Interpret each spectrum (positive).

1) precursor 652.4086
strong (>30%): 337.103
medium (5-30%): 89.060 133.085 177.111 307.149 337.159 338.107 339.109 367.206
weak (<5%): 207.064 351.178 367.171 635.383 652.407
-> Best ion formula, uncertain: C28H62NO15+. Retention time: 3.5 min.

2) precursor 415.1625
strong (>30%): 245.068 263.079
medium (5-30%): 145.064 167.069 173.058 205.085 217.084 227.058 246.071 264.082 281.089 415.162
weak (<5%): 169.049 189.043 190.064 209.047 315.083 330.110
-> Likely metal adduct ion. Retention time: 3.5 min.

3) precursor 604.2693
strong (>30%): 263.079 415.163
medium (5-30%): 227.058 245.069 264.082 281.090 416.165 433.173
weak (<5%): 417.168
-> Best ion formula, uncertain: C30H39N5NaO7+. This ion alone may not settle the call. Retention time: 3.6 min.

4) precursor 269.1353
strong (>30%): 125.058 [C7H9O2+ (loss of C7H12O3)] 149.095 [C10H13O+ (loss of C4H8O4)] 191.106 [C12H15O2+ (loss of C2H6O3)] 209.116 [C12H17O3+ (loss of C2H4O2)] 245.069 267.155
medium (5-30%): 95.084 [C7H11+ (loss of C7H10O5)] 97.065 [C6H9O+ (loss of C8H12O4)] 105.069 [C8H9+ (loss of C6H12O5)] 119.086 [C9H11+ (loss of C5H10O5)] 123.080 [C8H11O+ (loss of C6H10O4)] 129.070 [C10H9+ (loss of C4H12O5)] 131.085 [C10H11+ (loss of C4H10O5)] 144.055 145.099 159.080 [C11H11O+ (loss of C3H10O4)] 163.110 [C11H15O+ (loss of C3H6O4)] 171.033 227.056 249.110 249.145 263.082
-> Best ion formula, uncertain: C14H21O5+. A better scan would help confirm this. Retention time: 3.6 min.

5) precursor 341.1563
strong (>30%): 105.034 [C7H5O+] 163.075 169.048 [C6H10NaO4+ (loss of C9H16O3)] 170.056 339.177
medium (5-30%): 95.047 [C4H8NaO+] 106.037 119.086 [C9H11+] 125.059 125.096 [C8H13O+] 133.061 [C7H10NaO+] 141.055 [C7H9O3+] 149.059 153.052 [C6H10NaO3+ (loss of C9H16O4)] 155.033 162.060 167.072 [C9H11O3+ (loss of C6H15NaO4)] 171.061 181.049 215.024 247.088 341.158 [C15H26NaO7+ (precursor)]
-> Best ion formula, uncertain: C15H26NaO7+. The call may need more than this one scan. Retention time: 3.7 min.

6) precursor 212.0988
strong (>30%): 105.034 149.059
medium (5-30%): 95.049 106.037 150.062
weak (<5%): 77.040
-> Tentatively 2-(2-Hydroxyethoxy)ethyl benzoate, O=C(OCCOCCO)c1ccccc1 (C11H14O4, [M+H]+). Class: Benzene and substituted derivatives. The selected precursor is its M+1 isotope peak. Retention time: 3.7 min.

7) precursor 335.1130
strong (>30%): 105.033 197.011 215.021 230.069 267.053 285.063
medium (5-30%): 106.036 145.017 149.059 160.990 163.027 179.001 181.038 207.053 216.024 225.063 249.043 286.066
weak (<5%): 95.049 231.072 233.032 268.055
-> Likely metal adduct ion. Retention time: 3.7 min.

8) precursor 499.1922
strong (>30%): 499.192 [C25H32NaO9+ (precursor)]
medium (5-30%): 149.058 151.038 185.081 [C9H13O4+] 233.077 [C11H14NaO4+] 285.062 289.103 [C14H18NaO5+] 289.141
weak (<5%): 152.042 153.054 169.049 215.023 267.048 267.086 267.118 286.066 291.121 291.155 [C15H24NaO4+] 293.136 497.199 497.234 497.274
-> Ion C25H32NaO9+, likely [M+Na]+ of C25H32O9; structure open. This ion alone may not settle the call. Retention time: 3.8 min.

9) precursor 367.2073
strong (>30%): 251.125 [C12H20NaO4+ (loss of C6H12O2)] 365.192 367.208 [C18H32NaO6+ (precursor)]
medium (5-30%): 167.071 [C9H11O3+] 291.157 293.133 [C14H22NaO5+ (loss of C4H10O)] 309.167 349.197 [C18H30NaO5+ (loss of H2O)] 350.197 365.136
weak (<5%): 123.081 [C8H11O+] 125.099 165.088 [C8H14NaO2+] 197.012 215.019 247.082 249.147 252.125 265.139 [C13H22NaO4+ (loss of C5H10O2)] 285.064 307.154 [C15H24NaO5+ (loss of C3H8O)] 347.182
-> Best ion formula, uncertain: C18H32NaO6+. Retention time: 3.8 min.

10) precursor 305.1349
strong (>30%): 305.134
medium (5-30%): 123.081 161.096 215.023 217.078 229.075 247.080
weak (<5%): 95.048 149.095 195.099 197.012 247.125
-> Best ion formula, uncertain: C15H22NaO5+. A better scan would help confirm this. Retention time: 3.8 min.

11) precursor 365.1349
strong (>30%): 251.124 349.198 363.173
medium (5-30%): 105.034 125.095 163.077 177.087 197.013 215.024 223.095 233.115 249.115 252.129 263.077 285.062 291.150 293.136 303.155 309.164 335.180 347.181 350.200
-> Best ion formula, uncertain: C20H22NaO5+. A better scan would help confirm this. Retention time: 3.9 min.

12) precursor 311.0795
strong (>30%): 108.044 [C6H6NO+] 156.011 [C6H6NO2S+ (piece *S(=O)(=O)c1ccc(N)cc1)] 156.076 [C6H10N3O2+ (piece *Nc1cc(OC)nc(OC)n1)]
medium (5-30%): 92.050 [C6H6N+ (piece *c1ccc(N)cc1)] 141.052 149.058 154.060 [C6H8N3O2+ (piece *Nc1cc(OC)nc(OC)n1)] 155.066 157.078 173.058 211.073 218.021 245.103 [C12H13N4O2+ (loss of H2O2S)] 311.081 [C12H15N4O4S+ (precursor)]
weak (<5%): 105.034 [C7H5O+] 109.045 125.058 127.049 230.079 309.167
-> Likely Sulfadimethoxine, COc1cc(NS(=O)(=O)c2ccc(N)cc2)nc(OC)n1 (C12H14N4O4S, [M+H]+). Class: Benzene and substituted derivatives. Retention time: 3.9 min.
Structure candidates for C12H14N4O4S [M+H]+, most likely first: Sulfadimethoxine, COc1cc(NS(=O)(=O)c2ccc(N)cc2)nc(OC)n1: 77%; sulphamoprine, COc1cc(OC)nc(NS(=O)(=O)c2ccc(N)cc2)n1: 9%; Sulfadoxine, COc1ncnc(NS(=O)(=O)c2ccc(N)cc2)c1OC: 5%; other: 9%

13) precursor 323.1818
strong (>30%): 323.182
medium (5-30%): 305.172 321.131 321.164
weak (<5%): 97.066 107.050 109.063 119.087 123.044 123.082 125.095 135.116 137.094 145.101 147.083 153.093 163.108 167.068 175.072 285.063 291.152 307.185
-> Best ion formula, uncertain: C18H27O5+. A better scan would help confirm this. Retention time: 4.1 min.

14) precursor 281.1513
strong (>30%): 211.075 [C14H11O2+ (loss of C5H10)]
medium (5-30%): 107.050 [C7H7O+ (loss of C12H14O)] 135.081 [C9H11O+ (loss of C10H10O)] 155.084 [C12H11+ (loss of C7H10O2)] 165.071 [C13H9+ (loss of C6H12O2)] 179.089 183.081 [C13H11O+ (loss of C6H10O)] 193.064 [C14H9O+ (loss of C5H12O)] 195.077 197.058 [C13H9O2+ (loss of C6H12)] 199.075 [C13H11O2+ (loss of C6H10)] 207.079 [C15H11O+ (loss of C4H10O)] 210.066 212.079 213.088 225.090 [C15H13O2+ (loss of C4H8)] 226.092 257.103
weak (<5%): 147.077 181.063 [C13H9O+ (loss of C6H12O)] 197.021 197.094 [C14H13O+ (loss of C5H8O)]
-> Best ion formula, uncertain: C19H21O2+. Retention time: 4.1 min.
Structure candidates for C19H20O2 [M+H]+, most likely first: 4-O-Methylhonokiol, C=CCc1ccc(O)c(-c2ccc(OC)c(CC=C)c2)c1: 11%; 4-(4-methoxy-2-prop-2-enylphenyl)-2-prop-2-enylphenol, C=CCc1cc(-c2ccc(OC)cc2CC=C)ccc1O: 6%; other: 83%

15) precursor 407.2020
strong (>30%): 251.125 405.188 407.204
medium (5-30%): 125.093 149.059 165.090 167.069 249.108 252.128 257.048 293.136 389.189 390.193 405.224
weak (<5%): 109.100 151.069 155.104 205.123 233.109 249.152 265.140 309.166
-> Best ion formula, uncertain: C20H32NaO7+. Retention time: 4.1 min.

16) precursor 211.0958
strong (>30%): 105.034 [C7H5O+ benzoyl] 149.060 [C9H9O2+ (piece *CCOC(=O)c1ccccc1)]
medium (5-30%): 95.050 [C6H7O+ (loss of C5H8O3)] 106.038 203.095
weak (<5%): 77.040 79.056 93.070 95.085 [C7H11+ (loss of C4H4O4)] 193.075 201.079
-> Likely 2-(2-Hydroxyethoxy)ethyl benzoate, O=C(OCCOCCO)c1ccccc1 (C11H14O4, [M+H]+). Class: Benzene and substituted derivatives. Retention time: 4.2 min.
Structure candidates for C11H14O4 [M+H]+, most likely first: 2-(2-Hydroxyethoxy)ethyl benzoate, O=C(OCCOCCO)c1ccccc1: 74%; other: 26%

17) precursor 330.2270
strong (>30%): 149.059 [C9H9O2+ (loss of C8H23NO3)] 209.116
medium (5-30%): 105.033 [C7H5O+] 125.059 [C7H9O2+] 127.111 [C8H15O+] 150.065 163.110 181.123 [C11H17O2+ (loss of C6H15NO3)] 191.105 210.118 295.188 [C17H27O4+ (loss of H2O + NH3)]
weak (<5%): 95.086 107.086 [C8H11+] 121.101 135.116 145.101 155.104 173.097 277.177
-> Ion C17H32NO5+, likely [M+NH4]+ of C17H28O5; structure open. A better scan would help confirm this. Retention time: 4.3 min.

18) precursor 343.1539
strong (>30%): 105.033 [C7H5O+] 163.075 [C10H11O2+ (loss of C10H12O3)]
medium (5-30%): 93.073 95.084 [C7H11+] 107.087 [C8H11+] 109.105 111.082 [C7H11O+] 123.081 [C8H11O+] 125.095 [C8H13O+] 127.113 [C8H15O+] 129.070 [C10H9+] 131.084 [C10H11+] 135.082 [C9H11O+] 137.059 [C8H9O2+] 147.080 [C10H11O+ (loss of C10H12O4)] 149.098 [C10H13O+ (loss of C10H10O4)] 153.089 155.105 [C9H15O2+ (loss of C11H8O3)] 163.112 [C11H15O+ (loss of C9H8O4)] 164.079 165.091 [C10H13O2+ (loss of C10H10O3)] 275.196
-> Likely Di(propylene glycol) dibenzoate, CC(COCC(C)OC(=O)c1ccccc1)OC(=O)c1ccccc1 or a close isomer (C20H22O5, [M+H]+). Class: Benzene and substituted derivatives. Retention time: 4.3 min.
Structure candidates for C20H22O5 [M+H]+, most likely first: Di(propylene glycol) dibenzoate, CC(COCC(C)OC(=O)c1ccccc1)OC(=O)c1ccccc1: 44%; 2-(2-benzoyloxypropoxy)propyl benzoate, CC(COC(=O)c1ccccc1)OCC(C)OC(=O)c1ccccc1: 18%; 3-(3-benzoyloxypropoxy)propyl benzoate, O=C(OCCCOCCCOC(=O)c1ccccc1)c1ccccc1: 15%; 2-(1-benzoyloxypropan-2-yloxy)propyl benzoate, CC(COC(=O)c1ccccc1)OC(C)COC(=O)c1ccccc1: 5%; other: 18%

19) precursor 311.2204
strong (>30%): 105.033 [C7H5O+] 149.059 [C9H9O2+ (loss of C9H22O2)]
medium (5-30%): 83.088 93.069 [C7H9+] 95.050 [C6H7O+] 105.070 [C8H9+] 107.085 [C8H11+] 109.066 [C7H9O+] 111.079 [C7H11O+] 121.067 121.100 [C9H13+ (loss of C9H18O4)] 123.079 [C8H11O+ (loss of C10H20O3)] 125.061 [C7H9O2+ (loss of C11H22O2)] 125.096 [C8H13O+ (loss of C10H18O3)] 131.046 133.100 [C10H13+ (loss of C8H18O4)] 135.085 135.118 [C10H15+ (loss of C8H16O4)] 145.101 [C11H13+ (loss of C7H18O4)] 191.104 209.117 [C12H17O3+ (loss of C6H14O)] 309.162
-> Best ion formula, uncertain: C18H31O4+. Retention time: 4.4 min.

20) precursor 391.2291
strong (>30%): 83.086 [C6H11+] 97.102 [C7H13+] 111.080 [C7H11O+] 125.095 [C8H13O+] 157.084 [C8H13O3+] 171.100 [C9H15O3+] 175.096 [C8H15O4+] 189.112 [C9H17O4+] 213.110 217.143 [C11H21O4+ (loss of C8H14O4)] 227.128 [C12H19O4+ (loss of C7H16O4)] 231.124 [C11H19O5+ (loss of C8H16O3)] 245.138 [C12H21O5+ (loss of C7H14O3)] 373.221 [C19H33O7+ (loss of H2O)] 389.193
medium (5-30%): 107.087 [C8H11+] 129.091 [C7H13O2+] 139.075 [C8H11O2+] 143.106 [C8H15O2+] 203.129 [C10H19O4+ (loss of C9H16O4)] 215.023 374.225
-> Best ion formula, uncertain: C19H35O8+. Retention time: 4.4 min.

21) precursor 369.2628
strong (>30%): 147.116 [C11H15+] 151.111 [C10H15O+] 277.215 [C18H29O2+ (loss of C3H8O3)] 367.209
medium (5-30%): 81.070 [C6H9+] 95.086 [C7H11+] 105.070 [C8H9+] 107.087 [C8H11+] 109.101 [C8H13+] 111.081 [C7H11O+] 119.084 121.101 [C9H13+] 133.101 [C10H13+] 135.116 [C10H15+] 139.109 149.095 [C10H13O+] 161.132 [C12H17+] 163.110 165.128 [C11H17O+] 173.113 179.143 [C12H19O+ (loss of C9H18O4)] 351.250 [C21H35O4+ (loss of H2O)]
-> Ion C21H37O5+, likely [M+H]+ of C21H36O5; structure open. Retention time: 4.5 min.

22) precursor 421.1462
strong (>30%): 421.146 [C19H26NaO9+ (precursor)]
medium (5-30%): 149.133 [C11H17+] 155.107 [C9H15O2+] 159.116 195.139 [C12H19O2+] 229.144 269.174 277.215 419.239
weak (<5%): 95.086 [C7H11+] 109.100 133.101 135.115 139.112 [C9H15O+] 151.110 165.127 173.117 [C9H17O3+] 177.128 [C12H17O+] 227.125 [C10H20NaO4+ (loss of C9H6O5)] 270.178 369.194 387.210
-> Best ion formula, uncertain: C19H26NaO9+. A better scan would help confirm this. Retention time: 4.5 min.

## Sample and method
Sample origin: Homo sapiens
Acquired on: maXis
Preparation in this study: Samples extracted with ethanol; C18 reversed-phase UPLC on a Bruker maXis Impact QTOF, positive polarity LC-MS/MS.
Material: skin swab
Method: C18 RP-UPLC maXis Impact positive mode
Clinical group: healthy late preterm infant
MassIVE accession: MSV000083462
